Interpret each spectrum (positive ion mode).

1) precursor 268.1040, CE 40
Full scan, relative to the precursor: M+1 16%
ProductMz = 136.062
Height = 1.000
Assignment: The ion is C10H14N5O4+. (p = 0.99). It comes off at 9.8 min.
Peaks: m/z 136.062 C5H6N5+ loss of C5H8O4
Ranked candidates for C10H13N5O4 [M+H]+: 2-(hydroxymethyl)-5-(2-imino-1H-purin-9-yl)oxolane-3,4-diol, N=c1nc2c(c[nH]1)ncn2C1OC(CO)C(O)C1O (14%) | Adenosine, Nc1ncnc2c1ncn2C1OC(CO)C(O)C1O (9%) | 2-(6-aminopurin-9-yl)oxane-3,4,5-triol, Nc1ncnc2c1ncn2C1OCC(O)C(O)C1O (5%) | Nc1nncc2c1ncn2C1OC(CO)C(O)C1O (4%) | other (68%)

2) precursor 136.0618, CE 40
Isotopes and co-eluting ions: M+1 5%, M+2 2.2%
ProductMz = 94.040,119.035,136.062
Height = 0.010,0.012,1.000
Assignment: The ion is C5H6N5+. (p = 1.00). It comes off at 10.0 min.
Peaks: m/z 136.062 C5H6N5+ precursor | m/z 119.035 C5H3N4+ loss of NH3 | m/z 94.040 C4H4N3+ loss of CH2N2

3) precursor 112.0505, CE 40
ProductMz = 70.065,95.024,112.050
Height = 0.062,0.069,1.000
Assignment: C4H6N3O+; most likely C4H5N3O as [M+H]+. No structure assigned. (p = 0.78) The spectrum may be mixed. It comes off at 10.0 min.
Peaks: m/z 112.050 C4H6N3O+ precursor | m/z 95.024 C4H3N2O+ loss of NH3

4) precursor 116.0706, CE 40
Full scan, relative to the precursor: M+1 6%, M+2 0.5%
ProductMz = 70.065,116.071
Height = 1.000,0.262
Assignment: The ion is C5H10NO2+. A better scan would help confirm this. (p = 0.98). It comes off at 10.1 min.
Peaks: m/z 116.071 C5H10NO2+ precursor | m/z 70.065 C4H8N+ loss of CH2O2

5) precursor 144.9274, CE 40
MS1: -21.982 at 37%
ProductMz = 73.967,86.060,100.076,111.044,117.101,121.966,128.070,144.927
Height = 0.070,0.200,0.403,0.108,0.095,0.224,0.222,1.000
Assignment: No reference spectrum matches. Formula: undetermined. It comes off at 10.1 min.

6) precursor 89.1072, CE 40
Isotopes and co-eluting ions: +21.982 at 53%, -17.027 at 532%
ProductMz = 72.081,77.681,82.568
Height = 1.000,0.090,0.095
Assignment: [M+H]+ of C4H12N2, probably Putrescine, NCCCCN. Likely class: Organonitrogen compounds. A better scan would help confirm this. (p = 0.85). It comes off at 10.2 min.
Peaks: m/z 72.081 C4H10N+ loss of NH3
Ranked candidates for C4H12N2 [M+H]+: Putrescine, NCCCCN (85%) | other (15%)

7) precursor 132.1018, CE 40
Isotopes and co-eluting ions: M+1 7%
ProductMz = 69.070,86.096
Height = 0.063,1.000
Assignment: Tentatively Isoleucine, CCC(C)C(N)C(=O)O or a related isomer (C6H13NO2, [M+H]+). Likely class: Carboxylic acids and derivatives. (p = 0.53). It comes off at 10.2 min.
Peaks: m/z 86.096 C5H12N+ loss of CH2O2 | m/z 69.070 C5H9+ loss of CH5NO2
Ranked candidates for C6H13NO2 [M+H]+: Isoleucine, CCC(C)C(N)C(=O)O (53%) | Leucine, CC(C)CC(N)C(=O)O (9%) | Norleucine, CCCCC(N)C(=O)O (3%) | other (35%)

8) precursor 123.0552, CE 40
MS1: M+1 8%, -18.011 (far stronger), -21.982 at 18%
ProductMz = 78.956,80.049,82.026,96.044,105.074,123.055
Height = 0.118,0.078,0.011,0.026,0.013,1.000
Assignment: C6H7N2O+; most likely C6H6N2O as [M+H]+. No structure assigned. It comes off at 10.2 min.

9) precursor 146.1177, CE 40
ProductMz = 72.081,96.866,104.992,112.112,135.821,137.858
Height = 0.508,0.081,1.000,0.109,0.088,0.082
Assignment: Ion formula probably C7H16NO2+. Some main peaks are unassigned, so the spectrum may be mixed. The spectrum may be mixed. It comes off at 10.2 min.

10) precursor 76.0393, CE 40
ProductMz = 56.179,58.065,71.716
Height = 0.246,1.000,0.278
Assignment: The ion is C2H6NO2+. A better scan would help confirm this. Some main peaks are unassigned, so the spectrum may be mixed. It comes off at 10.3 min.

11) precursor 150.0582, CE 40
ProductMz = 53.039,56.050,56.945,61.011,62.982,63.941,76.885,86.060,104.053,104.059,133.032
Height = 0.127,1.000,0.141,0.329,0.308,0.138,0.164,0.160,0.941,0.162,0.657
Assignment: [M+H]+ of C5H11NO2S, probably Methionine, CSCCC(N)C(=O)O. Likely class: Carboxylic acids and derivatives. (p = 0.87). It comes off at 10.7 min.
Peaks: m/z 133.032 C5H9O2S+ loss of NH3 | m/z 104.053 C4H10NS+ loss of CH2O2 | m/z 86.060 C4H8NO+ loss of CH4OS | m/z 61.011 C2H5S+ loss of C3H7NO2 | m/z 56.050 C3H6N+ loss of C2H6O2S | m/z 53.039 C4H5+ loss of CH7NO2S
Ranked candidates for C5H11NO2S [M+H]+: Methionine, CSCCC(N)C(=O)O (87%) | other (13%)

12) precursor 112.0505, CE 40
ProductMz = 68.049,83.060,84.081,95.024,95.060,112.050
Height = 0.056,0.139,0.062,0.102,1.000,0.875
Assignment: C4H6N3O+; most likely C4H5N3O as [M+H]+. No structure assigned. The spectrum may be mixed. It comes off at 10.8 min.

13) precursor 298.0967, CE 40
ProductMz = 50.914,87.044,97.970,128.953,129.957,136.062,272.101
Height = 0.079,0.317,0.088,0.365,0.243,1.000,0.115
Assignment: C11H16N5O3S+; most likely C11H15N5O3S as [M+H]+. No structure assigned. (p = 0.74). It comes off at 10.8 min.
Peaks: m/z 136.062 C5H6N5+ loss of C6H10O3S | m/z 97.970 C3NOS+ | m/z 87.044 C4H7O2+
Ranked candidates for C11H15N5O3S [M+H]+: 5'-methylthioadenosine, CSCC1OC(n2cnc3c(N)ncnc32)C(O)C1O (17%) | other (83%)

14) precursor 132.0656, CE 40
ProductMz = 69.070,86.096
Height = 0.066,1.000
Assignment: Ion formula probably C5H10NO3+. This spectrum alone may not be enough to confirm it. Some main peaks are unassigned, so the spectrum may be mixed. The spectrum may be mixed. It comes off at 11.0 min.

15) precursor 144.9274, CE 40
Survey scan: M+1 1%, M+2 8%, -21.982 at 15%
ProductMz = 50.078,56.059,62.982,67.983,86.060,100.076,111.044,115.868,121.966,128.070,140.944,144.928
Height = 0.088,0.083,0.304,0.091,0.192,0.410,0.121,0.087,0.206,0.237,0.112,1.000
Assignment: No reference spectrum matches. Formula: undetermined. It comes off at 11.1 min.

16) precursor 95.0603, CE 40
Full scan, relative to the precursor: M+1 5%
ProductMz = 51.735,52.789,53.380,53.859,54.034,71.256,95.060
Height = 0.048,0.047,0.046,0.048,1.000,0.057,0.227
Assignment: The ion is C5H7N2+. Another ion of the same compound would help confirm this. (p = 0.96). It comes off at 11.1 min.
Peaks: m/z 95.060 C5H7N2+ precursor | m/z 54.034 C3H4N+ loss of C2H3N

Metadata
Organism or sample type: Homo sapiens
Acquired on: Thermo Q Exactive Plus Orbitrap
Clinical group: glioblastoma
Material: tumor-infiltrating myeloid cells
Sample metadata: treatment: Tumor; chromatography: HILIC; Water''s Xbridge amide (100 x 3mm, 3.5 um)
Title: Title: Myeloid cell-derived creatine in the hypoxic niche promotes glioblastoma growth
